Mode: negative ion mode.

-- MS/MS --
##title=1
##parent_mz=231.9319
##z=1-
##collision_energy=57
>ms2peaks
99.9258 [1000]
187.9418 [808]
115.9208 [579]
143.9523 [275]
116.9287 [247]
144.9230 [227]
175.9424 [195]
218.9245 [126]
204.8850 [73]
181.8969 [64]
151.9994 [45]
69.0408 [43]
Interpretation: Reads as inorganic or metal-containing ion. Confidence 0.80. Observed at 5.9 min.

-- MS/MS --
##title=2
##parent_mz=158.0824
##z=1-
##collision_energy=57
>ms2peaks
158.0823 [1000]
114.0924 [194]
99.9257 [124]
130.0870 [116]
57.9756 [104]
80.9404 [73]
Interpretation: Likely formula C7H13NO3 ([M-H]-, ion C7H12NO3-). Confidence 0.80. Observed at 5.9 min.
Chance of each structure for C7H13NO3 [M-H]-: 2-formamido-4-methylpentanoic acid, CC(C)CC(NC=O)C(=O)O, p=0.15; 2-formamido-3-methylpentanoic acid, CCC(C)C(NC=O)C(=O)O, p=0.07; other, p=0.78
Assigned peaks: 158.0823 C7H12NO3- (precursor); 130.0870 C6H12NO2- (loss of CO); 114.0924 C6H12NO- (loss of CO2)

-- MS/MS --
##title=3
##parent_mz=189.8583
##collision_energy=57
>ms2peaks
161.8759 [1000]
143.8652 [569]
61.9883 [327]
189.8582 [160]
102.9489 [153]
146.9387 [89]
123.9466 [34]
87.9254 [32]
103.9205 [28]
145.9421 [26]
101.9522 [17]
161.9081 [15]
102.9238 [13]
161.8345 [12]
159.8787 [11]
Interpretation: Reads as inorganic or metal-containing ion. Confidence 0.80. Observed at 5.9 min.

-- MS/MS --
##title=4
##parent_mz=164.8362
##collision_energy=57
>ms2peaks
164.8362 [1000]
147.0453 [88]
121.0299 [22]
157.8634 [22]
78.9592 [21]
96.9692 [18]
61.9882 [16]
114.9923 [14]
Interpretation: Reads as inorganic or metal-containing ion. This scan alone may not settle the call. Confidence 0.78. Observed at 5.9 min.

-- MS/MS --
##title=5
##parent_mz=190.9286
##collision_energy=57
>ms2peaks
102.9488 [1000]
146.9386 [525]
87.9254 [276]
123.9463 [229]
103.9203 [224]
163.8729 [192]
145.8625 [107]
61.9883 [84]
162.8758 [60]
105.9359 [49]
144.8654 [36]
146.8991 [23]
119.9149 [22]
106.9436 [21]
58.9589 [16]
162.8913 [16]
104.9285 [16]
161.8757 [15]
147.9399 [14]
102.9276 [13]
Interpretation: Reads as inorganic or metal-containing ion. Confidence 0.80. Observed at 5.9 min.

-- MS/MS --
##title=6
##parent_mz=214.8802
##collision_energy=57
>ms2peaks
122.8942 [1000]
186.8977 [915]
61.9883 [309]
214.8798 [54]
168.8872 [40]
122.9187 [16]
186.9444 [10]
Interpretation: Reads as inorganic or metal-containing ion. Confidence 0.80. Observed at 5.9 min.

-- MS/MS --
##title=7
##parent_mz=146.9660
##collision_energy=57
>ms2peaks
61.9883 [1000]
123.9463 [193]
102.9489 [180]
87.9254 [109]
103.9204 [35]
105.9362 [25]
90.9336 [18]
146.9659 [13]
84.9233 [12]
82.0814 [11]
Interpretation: Reads as inorganic or metal-containing ion. This scan alone may not settle the call. Confidence 0.78. Observed at 5.9 min.

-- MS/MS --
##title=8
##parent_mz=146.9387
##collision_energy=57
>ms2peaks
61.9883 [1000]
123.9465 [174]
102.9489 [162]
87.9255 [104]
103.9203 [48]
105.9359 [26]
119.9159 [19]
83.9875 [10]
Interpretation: Reads as inorganic or metal-containing ion. Confidence 0.80. The spectrum may be mixed. Observed at 5.9 min.

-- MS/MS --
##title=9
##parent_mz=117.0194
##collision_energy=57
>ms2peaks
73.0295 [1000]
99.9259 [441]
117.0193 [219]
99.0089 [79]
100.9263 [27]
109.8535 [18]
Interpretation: Likely Succinic acid, O=C(O)CCC(=O)O (C4H6O4, [M-H]-). Confidence 0.75. Observed at 5.9 min.
Chance of each structure for C4H6O4 [M-H]-: Succinic acid, O=C(O)CCC(=O)O, p=0.75; other, p=0.25
Assigned peaks: 117.0193 C4H5O4- (precursor); 99.0089 C4H3O3- (loss of H2O); 73.0295 C3H5O2- (loss of CO2)

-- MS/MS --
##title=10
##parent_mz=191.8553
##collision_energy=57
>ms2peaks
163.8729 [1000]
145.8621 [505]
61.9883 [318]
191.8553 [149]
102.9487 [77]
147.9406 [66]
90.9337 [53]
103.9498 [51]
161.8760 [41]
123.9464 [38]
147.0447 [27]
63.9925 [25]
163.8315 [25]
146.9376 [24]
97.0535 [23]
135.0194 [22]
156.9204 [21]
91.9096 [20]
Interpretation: Reads as inorganic or metal-containing ion. Confidence 0.80. Observed at 5.9 min.

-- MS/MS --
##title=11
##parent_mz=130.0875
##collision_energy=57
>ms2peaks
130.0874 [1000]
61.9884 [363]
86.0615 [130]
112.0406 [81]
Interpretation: Best ion formula, uncertain: C6H12NO2-. The spectrum may be mixed. Observed at 5.9 min.

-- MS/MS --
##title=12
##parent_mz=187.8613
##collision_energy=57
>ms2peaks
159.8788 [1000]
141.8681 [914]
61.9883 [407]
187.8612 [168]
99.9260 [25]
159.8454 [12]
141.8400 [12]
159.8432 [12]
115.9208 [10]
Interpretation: Reads as inorganic or metal-containing ion. Confidence 0.80. Observed at 5.9 min.

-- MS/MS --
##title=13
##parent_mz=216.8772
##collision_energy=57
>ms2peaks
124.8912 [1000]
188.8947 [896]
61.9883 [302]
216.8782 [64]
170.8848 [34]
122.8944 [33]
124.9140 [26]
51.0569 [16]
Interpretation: Reads as inorganic or metal-containing ion. Confidence 0.80. Observed at 5.9 min.

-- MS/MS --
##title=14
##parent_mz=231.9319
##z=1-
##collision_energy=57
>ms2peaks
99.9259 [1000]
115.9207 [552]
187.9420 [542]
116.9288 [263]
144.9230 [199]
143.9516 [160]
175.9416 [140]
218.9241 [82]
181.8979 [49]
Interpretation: Reads as inorganic or metal-containing ion. Confidence 0.80. Observed at 5.9 min.

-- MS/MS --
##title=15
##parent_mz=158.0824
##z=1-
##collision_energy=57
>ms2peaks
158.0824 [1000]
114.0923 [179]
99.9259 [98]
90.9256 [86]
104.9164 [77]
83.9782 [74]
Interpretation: Likely formula C7H13NO3 ([M-H]-, ion C7H12NO3-). Observed at 5.9 min.

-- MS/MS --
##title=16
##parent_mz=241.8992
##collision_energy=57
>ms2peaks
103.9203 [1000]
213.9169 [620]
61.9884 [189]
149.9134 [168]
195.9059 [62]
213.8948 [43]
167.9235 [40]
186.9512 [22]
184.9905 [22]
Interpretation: Reads as inorganic or metal-containing ion. Confidence 0.80. Observed at 5.9 min.

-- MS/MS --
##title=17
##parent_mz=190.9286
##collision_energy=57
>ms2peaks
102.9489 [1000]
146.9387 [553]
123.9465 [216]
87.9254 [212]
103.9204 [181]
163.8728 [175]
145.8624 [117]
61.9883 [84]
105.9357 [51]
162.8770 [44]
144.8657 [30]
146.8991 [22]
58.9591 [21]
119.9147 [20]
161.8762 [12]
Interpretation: Reads as inorganic or metal-containing ion. Confidence 0.80. Observed at 6.0 min.

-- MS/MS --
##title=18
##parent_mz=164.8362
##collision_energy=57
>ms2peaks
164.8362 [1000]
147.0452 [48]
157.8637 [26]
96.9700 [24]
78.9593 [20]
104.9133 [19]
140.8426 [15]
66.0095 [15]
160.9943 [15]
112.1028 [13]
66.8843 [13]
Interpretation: Reads as inorganic or metal-containing ion. Confidence 0.80. Observed at 6.0 min.

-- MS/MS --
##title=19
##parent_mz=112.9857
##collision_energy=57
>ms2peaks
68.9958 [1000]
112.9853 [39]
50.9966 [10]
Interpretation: Tentatively Trifluoroacetic acid, O=C(O)C(F)(F)F (C2HF3O2, [M-H]-). Likely class: Carboxylic acids and derivatives. Confidence 0.65. Observed at 6.0 min.
Chance of each structure for C2HF3O2 [M-H]-: Trifluoroacetic acid, O=C(O)C(F)(F)F, p=0.65; 2,2-difluoro-2-hydroxyacetyl fluoride, O=C(F)C(O)(F)F, p=0.07; 3,3,4-trifluorodioxetane, FC1OOC1(F)F, p=0.04; other, p=0.24
Assigned peaks: 112.9853 C2F3O2- (precursor); 68.9958 CF3- (loss of CO2)

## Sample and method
Study organism: Eggerthella lenta
Instrument: Thermo Q Exactive HF hybrid Orbitrap
Sample metadata: arg group: HR; time: 44; material: Bacterial culture supernatant; strain: c; chromatography: HILIC; ACQUITY UPLC BEH Amide (150 x 2.1mm,1.7um); sample: HR_c_TP3i_1
Study: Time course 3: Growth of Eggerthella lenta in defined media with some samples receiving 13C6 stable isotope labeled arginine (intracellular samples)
